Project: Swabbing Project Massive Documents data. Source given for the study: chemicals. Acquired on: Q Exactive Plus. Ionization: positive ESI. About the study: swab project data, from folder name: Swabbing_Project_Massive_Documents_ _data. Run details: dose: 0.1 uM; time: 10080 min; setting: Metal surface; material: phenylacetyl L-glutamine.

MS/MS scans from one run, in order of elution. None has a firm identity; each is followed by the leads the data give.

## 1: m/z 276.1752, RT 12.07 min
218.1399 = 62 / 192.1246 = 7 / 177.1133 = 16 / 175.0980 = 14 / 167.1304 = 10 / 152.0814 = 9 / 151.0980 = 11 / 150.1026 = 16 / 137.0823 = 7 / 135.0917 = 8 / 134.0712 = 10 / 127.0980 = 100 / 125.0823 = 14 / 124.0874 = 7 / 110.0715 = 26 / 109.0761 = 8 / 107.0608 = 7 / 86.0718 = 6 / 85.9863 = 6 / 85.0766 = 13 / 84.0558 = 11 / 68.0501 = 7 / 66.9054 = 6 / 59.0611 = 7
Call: Fragments with one fitting formula: 85.0766 C4H9N2+, 68.0501 C4H6N+, 59.0611 C2H7N2+.

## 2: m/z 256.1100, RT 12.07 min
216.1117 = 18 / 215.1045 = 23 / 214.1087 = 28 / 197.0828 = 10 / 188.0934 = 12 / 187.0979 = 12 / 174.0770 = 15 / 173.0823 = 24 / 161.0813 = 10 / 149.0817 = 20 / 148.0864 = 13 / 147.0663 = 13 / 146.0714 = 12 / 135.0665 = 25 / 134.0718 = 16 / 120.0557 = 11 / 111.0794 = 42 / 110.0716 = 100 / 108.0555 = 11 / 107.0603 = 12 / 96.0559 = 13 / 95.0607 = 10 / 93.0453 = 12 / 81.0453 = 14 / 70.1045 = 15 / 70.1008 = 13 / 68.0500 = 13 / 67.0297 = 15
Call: Likely inorganic or metal-containing ion. A better scan would help confirm this. Estimated probability 0.78.

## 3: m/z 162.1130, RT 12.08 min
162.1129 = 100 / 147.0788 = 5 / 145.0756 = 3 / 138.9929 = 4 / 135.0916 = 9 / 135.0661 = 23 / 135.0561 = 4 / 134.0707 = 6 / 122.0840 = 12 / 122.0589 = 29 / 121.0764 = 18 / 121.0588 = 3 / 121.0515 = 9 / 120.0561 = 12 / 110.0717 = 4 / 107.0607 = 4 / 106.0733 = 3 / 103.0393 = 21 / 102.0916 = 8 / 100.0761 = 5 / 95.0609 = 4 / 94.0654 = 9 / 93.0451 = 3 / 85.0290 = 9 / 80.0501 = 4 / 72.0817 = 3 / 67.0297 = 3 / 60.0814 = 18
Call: The ion is C7H16NO3+. A better scan would help confirm this.

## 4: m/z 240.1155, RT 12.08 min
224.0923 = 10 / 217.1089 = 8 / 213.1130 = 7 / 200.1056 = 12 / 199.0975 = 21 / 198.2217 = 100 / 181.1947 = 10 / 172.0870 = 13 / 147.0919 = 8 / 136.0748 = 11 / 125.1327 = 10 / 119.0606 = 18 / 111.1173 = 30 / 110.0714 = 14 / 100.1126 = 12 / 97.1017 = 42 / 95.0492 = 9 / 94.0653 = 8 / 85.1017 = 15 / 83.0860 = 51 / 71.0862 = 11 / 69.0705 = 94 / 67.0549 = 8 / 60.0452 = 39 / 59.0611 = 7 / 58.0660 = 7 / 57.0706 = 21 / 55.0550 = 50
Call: Fragments with one fitting formula: 147.0919 C9H11N2+, 125.1327 C9H17+, 111.1173 C8H15+, 100.1126 C6H14N+, 97.1017 C7H13+, 94.0653 C6H8N+, 85.1017 C6H13+, 83.0860 C6H11+, 71.0862 C5H11+, 69.0705 C5H9+, 67.0549 C5H7+, 60.0452 C2H6NO+, 59.0611 C2H7N2+, 58.0660 C3H8N+, 57.0706 C4H9+, 55.0550 C4H7+.

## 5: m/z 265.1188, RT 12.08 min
265.1179 = 100 "precursor" / 247.1336 = 25 / 219.1366 = 13 / 205.1698 = 12 / 205.1221 = 19 / 205.0857 = 11 "C12H13O3+ (loss of CH4N2O)" / 173.0596 = 14 "C11H9O2+ (loss of C2H8N2O2)" / 159.1168 = 18 "C12H15+" / 147.0802 = 12 "C10H11O+" / 135.0804 = 14 "C9H11O+" / 131.0858 = 11 "C10H11+" / 123.0809 = 15 "C8H11O+" / 121.1014 = 12 "C9H13+" / 119.0858 = 16 "C9H11+" / 110.0716 = 40 / 109.0651 = 12 "C7H9O+" / 107.0859 = 17 "C8H11+" / 105.0704 = 19 "C8H9+" / 99.0444 = 26 "C5H7O2+" / 95.0862 = 17 "C7H11+" / 93.0704 = 23 "C7H9+" / 91.0545 = 18 "C7H7+" / 85.0765 = 16 "C4H9N2+" / 85.0653 = 11 "C5H9O+" / 81.0704 = 26 "C6H9+" / 79.0549 = 11 "C6H7+" / 71.0498 = 15 "C4H7O+" / 59.0611 = 23 "C2H7N2+"
Call: Ion formula probably C13H17N2O4+. A better scan would help confirm this. Estimated probability 0.83.
Ranked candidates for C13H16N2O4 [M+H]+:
Phenylacetylglutamine, NC(=O)CCC(NC(=O)Cc1ccccc1)C(=O)O (0.17)
other (0.83)

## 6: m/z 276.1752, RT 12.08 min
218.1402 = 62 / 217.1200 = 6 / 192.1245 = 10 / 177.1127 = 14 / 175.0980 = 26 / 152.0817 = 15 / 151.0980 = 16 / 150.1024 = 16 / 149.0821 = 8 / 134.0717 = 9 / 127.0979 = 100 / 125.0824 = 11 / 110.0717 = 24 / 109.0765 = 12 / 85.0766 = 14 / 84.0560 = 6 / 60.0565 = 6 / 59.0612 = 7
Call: Fragments with one fitting formula: 85.0766 C4H9N2+, 59.0612 C2H7N2+.

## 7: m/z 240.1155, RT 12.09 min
198.2218 = 100 / 181.1950 = 12 / 169.8157 = 5 / 147.0908 = 8 / 140.0466 = 7 / 136.0744 = 5 / 128.1433 = 5 / 125.1326 = 12 "C9H17+" / 119.0607 = 11 / 114.1281 = 6 "C7H16N+" / 111.1168 = 29 "C8H15+" / 105.0341 = 9 "C7H5O+" / 100.1123 = 15 "C6H14N+" / 97.1016 = 35 "C7H13+" / 95.0858 = 7 "C7H11+" / 94.0655 = 5 "C6H8N+" / 86.0970 = 6 "C5H12N+" / 85.1018 = 11 "C6H13+" / 83.0860 = 48 "C6H11+" / 81.0705 = 5 "C6H9+" / 71.0861 = 8 "C5H11+" / 69.0705 = 99 "C5H9+" / 67.0547 = 5 "C5H7+" / 60.0451 = 40 "C2H6NO+" / 59.0500 = 8 "C3H7O+" / 58.0658 = 5 "C3H8N+" / 57.0707 = 24 "C4H9+" / 55.0550 = 48 "C4H7+"
Call: Likely formula C13H18ClNO ([M+H]+, ion C13H19ClNO+). A better scan would help confirm this. Estimated probability 0.73.

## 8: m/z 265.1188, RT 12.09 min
247.1698 = 47 / 247.1326 = 71 / 229.1230 = 55 / 207.1013 = 61 "C12H15O3+ (loss of CH2N2O)" / 205.1219 = 67 / 189.0902 = 47 "C12H13O2+ (loss of CH4N2O2)" / 159.1162 = 53 "C12H15+" / 145.1012 = 56 "C11H13+" / 133.1012 = 58 "C10H13+" / 131.0854 = 52 "C10H11+" / 128.9538 = 69 / 123.0803 = 59 "C8H11O+" / 121.1013 = 83 "C9H13+" / 119.0858 = 69 "C9H11+" / 109.0648 = 55 "C7H9O+" / 107.0857 = 50 "C8H11+" / 105.0701 = 75 "C8H9+" / 99.0444 = 92 "C5H7O2+" / 95.0859 = 74 "C7H11+" / 95.0497 = 82 "C6H7O+" / 93.0704 = 79 "C7H9+" / 91.0546 = 60 "C7H7+" / 85.0654 = 51 "C5H9O+" / 81.0704 = 100 "C6H9+" / 79.0547 = 57 "C6H7+" / 71.0496 = 62 "C4H7O+" / 69.0707 = 44 "C5H9+" / 67.0548 = 60 "C5H7+"
Call: Ion formula probably C13H17N2O4+. A better scan would help confirm this. Estimated probability 0.85.

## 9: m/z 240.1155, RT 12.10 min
208.0602 = 5 / 198.2217 = 98 / 181.1950 = 14 / 164.0774 = 4 / 147.0916 = 5 / 141.0545 = 4 / 140.9517 = 4 / 125.1328 = 10 "C9H17+" / 119.0604 = 7 / 114.1280 = 4 "C7H16N+" / 111.1170 = 28 "C8H15+" / 106.0369 = 5 / 105.0342 = 4 / 100.1124 = 9 "C6H14N+" / 97.1016 = 44 "C7H13+" / 95.0864 = 4 / 86.0967 = 9 "C5H12N+" / 85.1016 = 13 "C6H13+" / 83.0860 = 44 "C6H11+" / 81.0704 = 6 "C6H9+" / 72.0814 = 6 "C4H10N+" / 71.0860 = 11 "C5H11+" / 69.0705 = 100 "C5H9+" / 67.0550 = 4 / 60.0451 = 43 "C2H6NO+" / 58.0658 = 8 "C3H8N+" / 57.0706 = 25 "C4H9+" / 55.0550 = 51 "C4H7+"
Call: Likely formula C13H18ClNO ([M+H]+, ion C13H19ClNO+). A better scan would help confirm this. Estimated probability 0.73.

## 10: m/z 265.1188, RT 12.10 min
247.1690 = 43 / 247.1327 = 92 / 229.1219 = 38 / 205.1223 = 60 / 159.1169 = 44 "C12H15+" / 145.1013 = 56 "C11H13+" / 137.0963 = 38 "C9H13O+" / 135.0805 = 46 "C9H11O+" / 133.1012 = 42 "C10H13+" / 131.0854 = 38 "C10H11+" / 123.0805 = 58 "C8H11O+" / 121.1012 = 55 "C9H13+" / 121.0649 = 46 "C8H9O+" / 119.0853 = 53 "C9H11+" / 109.1014 = 39 "C8H13+" / 109.0650 = 64 "C7H9O+" / 107.0860 = 54 "C8H11+" / 105.0701 = 73 "C8H9+" / 99.0444 = 88 "C5H7O2+" / 95.0859 = 78 "C7H11+" / 95.0494 = 58 "C6H7O+" / 93.0703 = 100 "C7H9+" / 91.0548 = 61 "C7H7+" / 81.0705 = 85 "C6H9+" / 71.0497 = 46 "C4H7O+" / 69.0340 = 38 "C4H5O+" / 67.0549 = 70 "C5H7+" / 55.0551 = 48 "C4H7+"
Call: Ion formula probably C13H17N2O4+. A better scan would help confirm this. Estimated probability 0.85.

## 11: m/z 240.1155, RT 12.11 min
198.2216 = 94 / 181.1950 = 12 / 164.0793 = 4 / 141.8255 = 3 / 128.1432 = 4 / 125.1324 = 10 "C9H17+" / 119.0606 = 4 / 114.1281 = 3 / 111.1171 = 28 "C8H15+" / 109.1017 = 3 / 109.0643 = 3 / 106.0371 = 8 / 105.0335 = 4 / 100.1124 = 7 "C6H14N+" / 97.1015 = 42 "C7H13+" / 95.0497 = 4 "C6H7O+" / 86.0968 = 7 "C5H12N+" / 85.1017 = 12 "C6H13+" / 83.0861 = 45 "C6H11+" / 80.9485 = 4 / 72.0813 = 4 "C4H10N+" / 71.0860 = 10 "C5H11+" / 69.0705 = 100 "C5H9+" / 67.0549 = 4 / 60.0451 = 41 "C2H6NO+" / 58.0659 = 8 "C3H8N+" / 57.0706 = 21 "C4H9+" / 55.0550 = 55 "C4H7+"
Call: Likely formula C13H18ClNO ([M+H]+, ion C13H19ClNO+). A better scan would help confirm this. Estimated probability 0.73.

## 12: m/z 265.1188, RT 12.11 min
247.1324 = 72 / 207.1022 = 30 "C12H15O3+ (loss of CH2N2O)" / 205.1222 = 54 / 205.0859 = 29 "C12H13O3+ (loss of CH4N2O)" / 187.1117 = 34 / 161.0955 = 40 "C11H13O+" / 159.1170 = 47 "C12H15+" / 149.0965 = 29 "C10H13O+" / 147.0806 = 44 "C10H11O+" / 135.0807 = 58 "C9H11O+" / 131.0852 = 38 "C10H11+" / 123.0806 = 35 "C8H11O+" / 121.1013 = 36 "C9H13+" / 121.0648 = 37 "C8H9O+" / 119.0857 = 53 "C9H11+" / 109.0649 = 57 "C7H9O+" / 107.0859 = 44 "C8H11+" / 105.0703 = 58 "C8H9+" / 99.0444 = 100 "C5H7O2+" / 95.0859 = 71 "C7H11+" / 95.0495 = 63 "C6H7O+" / 93.0704 = 98 "C7H9+" / 91.0545 = 31 "C7H7+" / 85.0652 = 54 "C5H9O+" / 81.0705 = 67 "C6H9+" / 79.0548 = 58 "C6H7+" / 71.0495 = 36 "C4H7O+" / 67.0549 = 44 "C5H7+"
Call: Ion formula probably C13H17N2O4+. A better scan would help confirm this. Estimated probability 0.85.

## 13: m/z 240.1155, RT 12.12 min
198.2216 = 96 / 181.1947 = 16 / 164.0781 = 5 / 142.1584 = 4 / 140.0470 = 4 / 125.1323 = 8 "C9H17+" / 114.1278 = 4 "C7H16N+" / 111.1172 = 34 "C8H15+" / 106.0373 = 6 / 105.0337 = 13 "C7H5O+" / 100.1126 = 5 "C6H14N+" / 97.1015 = 42 "C7H13+" / 95.0858 = 4 "C7H11+" / 95.0495 = 4 "C6H7O+" / 86.0967 = 8 "C5H12N+" / 85.1017 = 11 "C6H13+" / 83.0859 = 44 "C6H11+" / 81.0703 = 6 "C6H9+" / 80.9482 = 5 / 72.0814 = 7 "C4H10N+" / 71.0860 = 12 "C5H11+" / 69.0705 = 100 "C5H9+" / 60.0451 = 36 "C2H6NO+" / 59.0498 = 5 "C3H7O+" / 58.0659 = 10 "C3H8N+" / 57.0706 = 21 "C4H9+" / 55.0550 = 46 "C4H7+" / 53.0391 = 4
Call: Likely formula C13H18ClNO ([M+H]+, ion C13H19ClNO+). A better scan would help confirm this. Estimated probability 0.74.

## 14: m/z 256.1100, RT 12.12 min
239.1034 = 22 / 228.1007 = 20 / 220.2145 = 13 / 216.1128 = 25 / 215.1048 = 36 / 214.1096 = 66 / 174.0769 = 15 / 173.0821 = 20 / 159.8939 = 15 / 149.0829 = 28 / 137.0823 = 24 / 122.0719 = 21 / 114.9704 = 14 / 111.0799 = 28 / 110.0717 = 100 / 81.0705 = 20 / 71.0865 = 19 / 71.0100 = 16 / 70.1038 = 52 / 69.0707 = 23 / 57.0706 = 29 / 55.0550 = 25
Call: Likely inorganic or metal-containing ion. A better scan would help confirm this. Estimated probability 0.78.

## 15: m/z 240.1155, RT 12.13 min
198.2216 = 84 / 196.9950 = 5 / 181.1951 = 14 / 164.0794 = 12 / 155.0700 = 8 / 127.0114 = 6 / 125.1324 = 9 "C9H17+" / 111.1171 = 31 "C8H15+" / 106.0370 = 15 / 105.0339 = 41 "C7H5O+" / 100.1124 = 5 "C6H14N+" / 97.1015 = 44 "C7H13+" / 96.0886 = 5 / 95.0495 = 13 "C6H7O+" / 86.0968 = 8 "C5H12N+" / 85.1015 = 9 "C6H13+" / 84.9599 = 6 / 83.0860 = 51 "C6H11+" / 83.0496 = 5 "C5H7O+" / 71.0861 = 13 "C5H11+" / 69.0705 = 100 "C5H9+" / 67.0548 = 9 "C5H7+" / 60.0450 = 43 "C2H6NO+" / 59.0497 = 5 "C3H7O+" / 58.0656 = 12 "C3H8N+" / 57.0706 = 21 "C4H9+" / 55.0550 = 50 "C4H7+" / 55.0184 = 6 "C3H3O+"
Call: Likely formula C13H18ClNO ([M+H]+, ion C13H19ClNO+). A better scan would help confirm this. Estimated probability 0.74.
